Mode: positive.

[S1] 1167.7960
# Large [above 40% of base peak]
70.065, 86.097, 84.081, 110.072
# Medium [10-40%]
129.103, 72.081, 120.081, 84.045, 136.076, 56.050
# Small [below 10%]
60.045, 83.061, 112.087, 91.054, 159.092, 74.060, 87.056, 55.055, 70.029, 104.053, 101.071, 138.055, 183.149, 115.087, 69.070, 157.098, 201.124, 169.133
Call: By mass alone: 159.092 C10H11N2+, 129.103 C6H13N2O+, 120.081 C8H10N+, 101.071 C4H9N2O+, 91.054 C7H7+, 87.056 C3H7N2O+, 86.097 C5H12N+, 84.081 C5H10N+, 84.045 C4H6NO+, 83.061 C4H7N2+, 74.060 C3H8NO+, 72.081 C4H10N+, 70.065 C4H8N+, 70.029 C3H4NO+, 60.045 C2H6NO+, 56.050 C3H6N+, 55.055 C4H7+. Often a marker: 120.081 (phenylalanine immonium), 86.097 (leucine or isoleucine immonium), 84.081 (lysine or pipecolate immonium); isomers are possible. No confident formula. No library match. Observed at 5.2 min.

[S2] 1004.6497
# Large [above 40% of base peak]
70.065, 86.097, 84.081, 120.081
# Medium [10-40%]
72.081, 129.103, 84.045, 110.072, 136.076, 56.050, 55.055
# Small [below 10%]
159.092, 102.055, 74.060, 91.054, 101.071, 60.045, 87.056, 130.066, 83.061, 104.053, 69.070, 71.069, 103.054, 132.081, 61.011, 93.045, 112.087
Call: By mass alone: 159.092 C10H11N2+, 130.066 C9H8N+, 120.081 C8H10N+, 102.055 C4H8NO2+, 101.071 C4H9N2O+, 91.054 C7H7+, 87.056 C3H7N2O+, 86.097 C5H12N+, 84.081 C5H10N+, 84.045 C4H6NO+, 83.061 C4H7N2+, 74.060 C3H8NO+, 72.081 C4H10N+, 70.065 C4H8N+, 69.070 C5H9+, 60.045 C2H6NO+, 56.050 C3H6N+, 55.055 C4H7+. Often a marker: 120.081 (phenylalanine immonium), 86.097 (leucine or isoleucine immonium), 84.081 (lysine or pipecolate immonium); isomers are possible. No confident formula. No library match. Observed at 5.2 min.

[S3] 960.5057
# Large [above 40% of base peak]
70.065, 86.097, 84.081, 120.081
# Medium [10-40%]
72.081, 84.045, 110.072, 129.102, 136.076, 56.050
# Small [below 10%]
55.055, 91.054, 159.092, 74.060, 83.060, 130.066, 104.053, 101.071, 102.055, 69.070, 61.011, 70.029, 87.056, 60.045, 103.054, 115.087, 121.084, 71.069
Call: By mass alone: 159.092 C10H11N2+, 130.066 C9H8N+, 120.081 C8H10N+, 102.055 C4H8NO2+, 101.071 C4H9N2O+, 91.054 C7H7+, 86.097 C5H12N+, 84.081 C5H10N+, 84.045 C4H6NO+, 83.060 C4H7N2+, 74.060 C3H8NO+, 72.081 C4H10N+, 70.065 C4H8N+, 56.050 C3H6N+, 55.055 C4H7+. Often a marker: 120.081 (phenylalanine immonium), 86.097 (leucine or isoleucine immonium), 84.081 (lysine or pipecolate immonium); isomers are possible. No confident formula. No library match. Observed at 5.2 min.

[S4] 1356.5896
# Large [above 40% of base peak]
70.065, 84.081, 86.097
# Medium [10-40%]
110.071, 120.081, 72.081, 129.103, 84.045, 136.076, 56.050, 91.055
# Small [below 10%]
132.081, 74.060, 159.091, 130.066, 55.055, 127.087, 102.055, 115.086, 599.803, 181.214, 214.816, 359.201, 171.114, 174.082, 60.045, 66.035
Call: By mass alone: 159.091 C10H11N2+, 132.081 C9H10N+, 130.066 C9H8N+, 129.103 C6H13N2O+, 120.081 C8H10N+, 115.086 C5H11N2O+, 102.055 C4H8NO2+, 91.055 C7H7+, 86.097 C5H12N+, 84.081 C5H10N+, 84.045 C4H6NO+, 74.060 C3H8NO+, 72.081 C4H10N+, 70.065 C4H8N+, 56.050 C3H6N+, 55.055 C4H7+. Often a marker: 120.081 (phenylalanine immonium), 86.097 (leucine or isoleucine immonium), 84.081 (lysine or pipecolate immonium); isomers are possible. No confident formula. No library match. Observed at 5.2 min.

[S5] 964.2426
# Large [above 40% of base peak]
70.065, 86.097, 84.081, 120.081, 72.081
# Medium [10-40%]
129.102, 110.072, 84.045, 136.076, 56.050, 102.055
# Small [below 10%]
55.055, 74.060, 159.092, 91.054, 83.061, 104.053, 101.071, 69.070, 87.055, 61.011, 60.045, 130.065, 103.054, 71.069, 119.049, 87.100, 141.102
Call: By mass alone: 159.092 C10H11N2+, 130.065 C9H8N+, 120.081 C8H10N+, 103.054 C8H7+, 102.055 C4H8NO2+, 101.071 C4H9N2O+, 91.054 C7H7+, 87.055 C3H7N2O+, 86.097 C5H12N+, 84.081 C5H10N+, 84.045 C4H6NO+, 83.061 C4H7N2+, 74.060 C3H8NO+, 72.081 C4H10N+, 70.065 C4H8N+, 69.070 C5H9+, 60.045 C2H6NO+, 56.050 C3H6N+, 55.055 C4H7+. Often a marker: 120.081 (phenylalanine immonium), 86.097 (leucine or isoleucine immonium), 84.081 (lysine or pipecolate immonium); isomers are possible. No confident formula. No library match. Observed at 5.2 min.

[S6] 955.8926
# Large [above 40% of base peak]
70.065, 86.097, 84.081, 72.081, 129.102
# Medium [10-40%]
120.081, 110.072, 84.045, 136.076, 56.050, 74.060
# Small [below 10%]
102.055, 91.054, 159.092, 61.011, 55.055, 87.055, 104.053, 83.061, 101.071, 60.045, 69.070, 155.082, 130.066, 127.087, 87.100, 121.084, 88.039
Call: By mass alone: 159.092 C10H11N2+, 120.081 C8H10N+, 102.055 C4H8NO2+, 101.071 C4H9N2O+, 91.054 C7H7+, 87.055 C3H7N2O+, 86.097 C5H12N+, 84.081 C5H10N+, 84.045 C4H6NO+, 83.061 C4H7N2+, 74.060 C3H8NO+, 72.081 C4H10N+, 70.065 C4H8N+, 69.070 C5H9+, 60.045 C2H6NO+, 56.050 C3H6N+, 55.055 C4H7+. Often a marker: 120.081 (phenylalanine immonium), 86.097 (leucine or isoleucine immonium), 84.081 (lysine or pipecolate immonium); isomers are possible. No confident formula. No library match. Observed at 5.2 min.

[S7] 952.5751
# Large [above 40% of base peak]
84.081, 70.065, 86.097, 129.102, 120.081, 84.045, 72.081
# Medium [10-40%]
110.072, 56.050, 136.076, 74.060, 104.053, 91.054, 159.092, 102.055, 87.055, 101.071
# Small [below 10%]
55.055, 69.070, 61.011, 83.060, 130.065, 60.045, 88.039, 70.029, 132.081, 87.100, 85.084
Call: By mass alone: 159.092 C10H11N2+, 132.081 C9H10N+, 130.065 C9H8N+, 120.081 C8H10N+, 102.055 C4H8NO2+, 101.071 C4H9N2O+, 91.054 C7H7+, 88.039 C3H6NO2+, 87.055 C3H7N2O+, 86.097 C5H12N+, 84.081 C5H10N+, 84.045 C4H6NO+, 83.060 C4H7N2+, 74.060 C3H8NO+, 72.081 C4H10N+, 70.065 C4H8N+, 70.029 C3H4NO+, 69.070 C5H9+, 60.045 C2H6NO+, 56.050 C3H6N+, 55.055 C4H7+. Often a marker: 120.081 (phenylalanine immonium), 86.097 (leucine or isoleucine immonium), 84.081 (lysine or pipecolate immonium); isomers are possible. No confident formula. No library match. Observed at 5.2 min.

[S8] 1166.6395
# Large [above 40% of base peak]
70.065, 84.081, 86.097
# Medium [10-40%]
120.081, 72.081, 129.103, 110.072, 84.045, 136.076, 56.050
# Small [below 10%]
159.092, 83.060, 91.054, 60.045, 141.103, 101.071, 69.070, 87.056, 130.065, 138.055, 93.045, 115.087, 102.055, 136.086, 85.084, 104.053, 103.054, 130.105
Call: By mass alone: 159.092 C10H11N2+, 141.103 C7H13N2O+, 136.076 C8H10NO+, 130.065 C9H8N+, 129.103 C6H13N2O+, 120.081 C8H10N+, 101.071 C4H9N2O+, 91.054 C7H7+, 87.056 C3H7N2O+, 86.097 C5H12N+, 84.081 C5H10N+, 84.045 C4H6NO+, 83.060 C4H7N2+, 72.081 C4H10N+, 70.065 C4H8N+, 69.070 C5H9+, 60.045 C2H6NO+, 56.050 C3H6N+. Often a marker: 136.076 (tyrosine immonium), 120.081 (phenylalanine immonium), 86.097 (leucine or isoleucine immonium); isomers are possible. No confident formula. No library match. Observed at 5.2 min.

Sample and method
Source: Mus musculus
Acquired on: Q Exactive
Sample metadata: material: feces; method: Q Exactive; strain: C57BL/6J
Study: Hyperglycemic Gut Antibiotic Resilience
Keywords: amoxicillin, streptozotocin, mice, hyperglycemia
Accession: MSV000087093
